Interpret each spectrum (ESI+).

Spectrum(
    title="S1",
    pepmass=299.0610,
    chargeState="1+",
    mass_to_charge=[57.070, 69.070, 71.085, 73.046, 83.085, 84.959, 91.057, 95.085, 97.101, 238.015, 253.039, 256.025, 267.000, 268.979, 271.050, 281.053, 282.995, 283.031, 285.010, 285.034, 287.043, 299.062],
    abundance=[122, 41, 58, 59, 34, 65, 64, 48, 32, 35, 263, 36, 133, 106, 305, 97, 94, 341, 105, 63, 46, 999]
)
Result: Fragments with one fitting formula: 95.085 C7H11+, 83.085 C6H11+, 71.085 C5H11+, 69.070 C5H9+, 57.070 C4H9+. Elutes at 10.0 min.

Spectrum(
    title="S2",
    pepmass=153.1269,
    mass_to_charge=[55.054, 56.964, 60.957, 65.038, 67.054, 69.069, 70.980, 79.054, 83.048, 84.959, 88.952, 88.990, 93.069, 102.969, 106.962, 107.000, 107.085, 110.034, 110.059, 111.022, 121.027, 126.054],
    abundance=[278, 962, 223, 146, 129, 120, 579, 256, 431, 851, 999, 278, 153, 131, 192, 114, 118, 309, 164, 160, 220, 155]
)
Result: Likely formula C10H16O ([M+H]+, ion C10H17O+). Much of the strong signal is not assigned to this ion. Elutes at 10.0 min.

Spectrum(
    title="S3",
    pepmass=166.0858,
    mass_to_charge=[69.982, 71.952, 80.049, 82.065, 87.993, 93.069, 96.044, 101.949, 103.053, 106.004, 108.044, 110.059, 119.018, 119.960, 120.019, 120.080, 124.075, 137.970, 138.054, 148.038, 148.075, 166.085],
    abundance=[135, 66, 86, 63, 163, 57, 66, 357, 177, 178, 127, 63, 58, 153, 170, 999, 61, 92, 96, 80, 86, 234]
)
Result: [M+H]+ of C9H11NO2; best candidate, uncertain: Phenylalanine, NC(Cc1ccccc1)C(=O)O. Confidence 0.59. Elutes at 10.0 min.
Assigned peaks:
  m/z 166.085 C9H12NO2+ (precursor)
  m/z 148.075 C9H10NO+ (loss of H2O)
  m/z 138.054 C7H8NO2+ (loss of C2H4)
  m/z 124.075 C7H10NO+ (loss of C2H2O)
  m/z 120.080 C8H10N+ (loss of CH2O2)
  m/z 120.019 C7H4O2+•
  m/z 110.059 C6H8NO+ (loss of C3H4O)
  m/z 108.044 C6H6NO+ (loss of C3H6O)
  m/z 103.053 C8H7+ (loss of CH5NO2)
  m/z 96.044 C5H6NO+ (loss of C4H6O)
  m/z 93.069 C7H9+ (loss of C2H3NO2)
  m/z 82.065 C5H8N+ (loss of C4H4O2)
  m/z 80.049 C5H6N+ (loss of C4H6O2)
Candidates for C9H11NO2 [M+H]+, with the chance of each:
  Phenylalanine, NC(Cc1ccccc1)C(=O)O 0.59
  none of these 0.41

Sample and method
Species: Homo sapiens
Instrument: Orbitrap Fusion Lumos
Study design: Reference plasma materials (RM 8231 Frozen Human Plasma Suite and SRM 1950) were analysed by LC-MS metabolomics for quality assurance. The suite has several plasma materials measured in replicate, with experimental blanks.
Method: C18 HSS T3, positive mode
Material: plasma (NIST SRM 1950)
Extract: cold ethanol protein precipitation
Data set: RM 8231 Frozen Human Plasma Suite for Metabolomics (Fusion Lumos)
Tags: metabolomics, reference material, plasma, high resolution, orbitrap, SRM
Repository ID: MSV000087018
